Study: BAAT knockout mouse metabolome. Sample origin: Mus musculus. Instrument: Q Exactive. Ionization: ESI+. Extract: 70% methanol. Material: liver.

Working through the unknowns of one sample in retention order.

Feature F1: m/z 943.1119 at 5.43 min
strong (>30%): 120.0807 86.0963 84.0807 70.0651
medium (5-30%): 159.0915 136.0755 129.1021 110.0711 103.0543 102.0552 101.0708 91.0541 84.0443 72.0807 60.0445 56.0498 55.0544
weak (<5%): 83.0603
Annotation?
Small ions: 159.0915 C10H11N2+, 136.0755 C8H10NO+, 110.0711 C5H8N3+, 103.0543 C8H7+, 102.0552 C4H8NO2+, 101.0708 C4H9N2O+, 91.0541 C7H7+, 86.0963 C5H12N+, 84.0807 C5H10N+, 84.0443 C4H6NO+, 72.0807 C4H10N+, 70.0651 C4H8N+, 60.0445 C2H6NO+, 56.0498 C3H6N+, 55.0544 C4H7+.

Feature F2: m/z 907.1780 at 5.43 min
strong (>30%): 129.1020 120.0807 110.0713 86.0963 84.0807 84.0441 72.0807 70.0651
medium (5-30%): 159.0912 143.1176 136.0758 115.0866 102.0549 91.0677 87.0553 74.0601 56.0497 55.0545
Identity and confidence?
Small ions: 159.0912 C10H11N2+, 143.1176 C7H15N2O+, 136.0758 C8H10NO+, 115.0866 C5H11N2O+, 110.0713 C5H8N3+, 102.0549 C4H8NO2+, 87.0553 C3H7N2O+, 86.0963 C5H12N+, 84.0807 C5H10N+, 84.0441 C4H6NO+, 74.0601 C3H8NO+, 72.0807 C4H10N+, 70.0651 C4H8N+, 56.0497 C3H6N+, 55.0545 C4H7+.

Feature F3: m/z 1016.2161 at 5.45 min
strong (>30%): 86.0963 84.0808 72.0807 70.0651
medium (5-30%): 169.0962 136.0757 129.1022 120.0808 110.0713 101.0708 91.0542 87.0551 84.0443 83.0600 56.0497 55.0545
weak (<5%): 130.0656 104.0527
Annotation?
Small ions: 136.0757 C8H10NO+, 110.0713 C5H8N3+, 101.0708 C4H9N2O+, 91.0542 C7H7+, 87.0551 C3H7N2O+, 86.0963 C5H12N+, 84.0808 C5H10N+, 84.0443 C4H6NO+, 83.0600 C4H7N2+, 72.0807 C4H10N+, 70.0651 C4H8N+, 56.0497 C3H6N+, 55.0545 C4H7+.

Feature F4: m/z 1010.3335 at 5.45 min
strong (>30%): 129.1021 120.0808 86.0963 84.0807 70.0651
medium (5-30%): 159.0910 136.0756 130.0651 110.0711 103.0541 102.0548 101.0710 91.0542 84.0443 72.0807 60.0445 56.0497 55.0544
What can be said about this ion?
Small ions: 159.0910 C10H11N2+, 136.0756 C8H10NO+, 130.0651 C9H8N+, 110.0711 C5H8N3+, 103.0541 C8H7+, 102.0548 C4H8NO2+, 101.0710 C4H9N2O+, 91.0542 C7H7+, 86.0963 C5H12N+, 84.0807 C5H10N+, 84.0443 C4H6NO+, 72.0807 C4H10N+, 70.0651 C4H8N+, 60.0445 C2H6NO+, 56.0497 C3H6N+, 55.0544 C4H7+.

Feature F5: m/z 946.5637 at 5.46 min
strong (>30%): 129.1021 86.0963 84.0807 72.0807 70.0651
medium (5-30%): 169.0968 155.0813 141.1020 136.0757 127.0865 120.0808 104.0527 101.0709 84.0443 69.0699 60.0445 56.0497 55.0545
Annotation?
Small ions: 155.0813 C7H11N2O2+, 141.1020 C7H13N2O+, 136.0757 C8H10NO+, 127.0865 C6H11N2O+, 101.0709 C4H9N2O+, 86.0963 C5H12N+, 84.0807 C5H10N+, 84.0443 C4H6NO+, 72.0807 C4H10N+, 70.0651 C4H8N+, 69.0699 C5H9+, 60.0445 C2H6NO+, 56.0497 C3H6N+, 55.0545 C4H7+.

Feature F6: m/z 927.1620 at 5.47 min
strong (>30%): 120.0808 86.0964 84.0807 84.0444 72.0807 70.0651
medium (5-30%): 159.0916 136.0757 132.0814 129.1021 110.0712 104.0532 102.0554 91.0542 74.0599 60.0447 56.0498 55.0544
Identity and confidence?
Small ions: 159.0916 C10H11N2+, 136.0757 C8H10NO+, 110.0712 C5H8N3+, 102.0554 C4H8NO2+, 91.0542 C7H7+, 86.0964 C5H12N+, 84.0807 C5H10N+, 84.0444 C4H6NO+, 74.0599 C3H8NO+, 72.0807 C4H10N+, 70.0651 C4H8N+, 60.0447 C2H6NO+, 56.0498 C3H6N+, 55.0544 C4H7+.

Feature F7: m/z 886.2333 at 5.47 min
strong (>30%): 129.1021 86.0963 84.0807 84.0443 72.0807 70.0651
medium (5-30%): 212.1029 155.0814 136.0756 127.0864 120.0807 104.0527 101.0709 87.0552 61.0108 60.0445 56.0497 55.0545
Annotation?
Small ions: 155.0814 C7H11N2O2+, 136.0756 C8H10NO+, 127.0864 C6H11N2O+, 101.0709 C4H9N2O+, 87.0552 C3H7N2O+, 86.0963 C5H12N+, 84.0807 C5H10N+, 84.0443 C4H6NO+, 72.0807 C4H10N+, 70.0651 C4H8N+, 60.0445 C2H6NO+, 56.0497 C3H6N+, 55.0545 C4H7+.

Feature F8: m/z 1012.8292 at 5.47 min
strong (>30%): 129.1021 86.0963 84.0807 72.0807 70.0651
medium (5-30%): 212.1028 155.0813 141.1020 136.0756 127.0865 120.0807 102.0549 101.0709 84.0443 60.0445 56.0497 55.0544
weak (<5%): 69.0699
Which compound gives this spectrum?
Small ions: 155.0813 C7H11N2O2+, 141.1020 C7H13N2O+, 136.0756 C8H10NO+, 127.0865 C6H11N2O+, 102.0549 C4H8NO2+, 101.0709 C4H9N2O+, 86.0963 C5H12N+, 84.0807 C5H10N+, 84.0443 C4H6NO+, 72.0807 C4H10N+, 70.0651 C4H8N+, 60.0445 C2H6NO+, 56.0497 C3H6N+, 55.0544 C4H7+.

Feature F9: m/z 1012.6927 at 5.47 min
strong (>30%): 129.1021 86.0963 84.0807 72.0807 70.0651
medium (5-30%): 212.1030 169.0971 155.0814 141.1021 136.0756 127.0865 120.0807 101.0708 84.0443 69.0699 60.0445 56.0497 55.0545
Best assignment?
Small ions: 169.0971 C8H13N2O2+, 155.0814 C7H11N2O2+, 141.1021 C7H13N2O+, 136.0756 C8H10NO+, 127.0865 C6H11N2O+, 101.0708 C4H9N2O+, 86.0963 C5H12N+, 84.0807 C5H10N+, 84.0443 C4H6NO+, 72.0807 C4H10N+, 70.0651 C4H8N+, 69.0699 C5H9+, 60.0445 C2H6NO+, 56.0497 C3H6N+, 55.0545 C4H7+.

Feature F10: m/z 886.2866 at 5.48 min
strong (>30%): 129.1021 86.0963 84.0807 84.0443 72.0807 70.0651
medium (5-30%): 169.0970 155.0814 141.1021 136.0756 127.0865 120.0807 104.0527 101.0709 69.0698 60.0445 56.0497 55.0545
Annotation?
Small ions: 169.0970 C8H13N2O2+, 155.0814 C7H11N2O2+, 141.1021 C7H13N2O+, 136.0756 C8H10NO+, 127.0865 C6H11N2O+, 101.0709 C4H9N2O+, 86.0963 C5H12N+, 84.0807 C5H10N+, 84.0443 C4H6NO+, 72.0807 C4H10N+, 70.0651 C4H8N+, 69.0698 C5H9+, 60.0445 C2H6NO+, 56.0497 C3H6N+, 55.0545 C4H7+.

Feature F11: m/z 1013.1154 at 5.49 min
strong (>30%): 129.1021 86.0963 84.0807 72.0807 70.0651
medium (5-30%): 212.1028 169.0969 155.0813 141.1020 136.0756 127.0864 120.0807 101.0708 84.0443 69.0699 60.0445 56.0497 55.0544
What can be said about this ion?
Small ions: 169.0969 C8H13N2O2+, 155.0813 C7H11N2O2+, 141.1020 C7H13N2O+, 136.0756 C8H10NO+, 127.0864 C6H11N2O+, 101.0708 C4H9N2O+, 86.0963 C5H12N+, 84.0807 C5H10N+, 84.0443 C4H6NO+, 72.0807 C4H10N+, 70.0651 C4H8N+, 69.0699 C5H9+, 60.0445 C2H6NO+, 56.0497 C3H6N+, 55.0544 C4H7+.

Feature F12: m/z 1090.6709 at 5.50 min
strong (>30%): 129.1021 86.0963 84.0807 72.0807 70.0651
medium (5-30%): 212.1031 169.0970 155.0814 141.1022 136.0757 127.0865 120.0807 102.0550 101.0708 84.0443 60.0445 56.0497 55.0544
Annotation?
Small ions: 169.0970 C8H13N2O2+, 155.0814 C7H11N2O2+, 141.1022 C7H13N2O+, 136.0757 C8H10NO+, 127.0865 C6H11N2O+, 102.0550 C4H8NO2+, 101.0708 C4H9N2O+, 86.0963 C5H12N+, 84.0807 C5H10N+, 84.0443 C4H6NO+, 72.0807 C4H10N+, 70.0651 C4H8N+, 60.0445 C2H6NO+, 56.0497 C3H6N+, 55.0544 C4H7+.

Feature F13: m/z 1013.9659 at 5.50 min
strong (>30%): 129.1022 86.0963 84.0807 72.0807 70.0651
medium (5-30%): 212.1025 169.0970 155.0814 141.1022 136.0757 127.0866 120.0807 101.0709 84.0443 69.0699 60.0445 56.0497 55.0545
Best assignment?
Small ions: 169.0970 C8H13N2O2+, 155.0814 C7H11N2O2+, 141.1022 C7H13N2O+, 136.0757 C8H10NO+, 127.0866 C6H11N2O+, 101.0709 C4H9N2O+, 86.0963 C5H12N+, 84.0807 C5H10N+, 84.0443 C4H6NO+, 72.0807 C4H10N+, 70.0651 C4H8N+, 69.0699 C5H9+, 60.0445 C2H6NO+, 56.0497 C3H6N+, 55.0545 C4H7+.

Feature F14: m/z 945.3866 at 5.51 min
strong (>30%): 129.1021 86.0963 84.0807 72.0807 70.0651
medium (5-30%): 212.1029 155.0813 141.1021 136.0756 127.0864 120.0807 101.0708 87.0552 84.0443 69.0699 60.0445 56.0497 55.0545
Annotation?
Small ions: 155.0813 C7H11N2O2+, 141.1021 C7H13N2O+, 136.0756 C8H10NO+, 127.0864 C6H11N2O+, 101.0708 C4H9N2O+, 87.0552 C3H7N2O+, 86.0963 C5H12N+, 84.0807 C5H10N+, 84.0443 C4H6NO+, 72.0807 C4H10N+, 70.0651 C4H8N+, 69.0699 C5H9+, 60.0445 C2H6NO+, 56.0497 C3H6N+, 55.0545 C4H7+.

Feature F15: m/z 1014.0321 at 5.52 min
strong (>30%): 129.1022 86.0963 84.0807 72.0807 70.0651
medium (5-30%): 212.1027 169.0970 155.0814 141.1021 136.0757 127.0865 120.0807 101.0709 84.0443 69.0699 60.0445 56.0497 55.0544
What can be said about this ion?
Small ions: 169.0970 C8H13N2O2+, 155.0814 C7H11N2O2+, 141.1021 C7H13N2O+, 136.0757 C8H10NO+, 127.0865 C6H11N2O+, 101.0709 C4H9N2O+, 86.0963 C5H12N+, 84.0807 C5H10N+, 84.0443 C4H6NO+, 72.0807 C4H10N+, 70.0651 C4H8N+, 69.0699 C5H9+, 60.0445 C2H6NO+, 56.0497 C3H6N+, 55.0544 C4H7+.
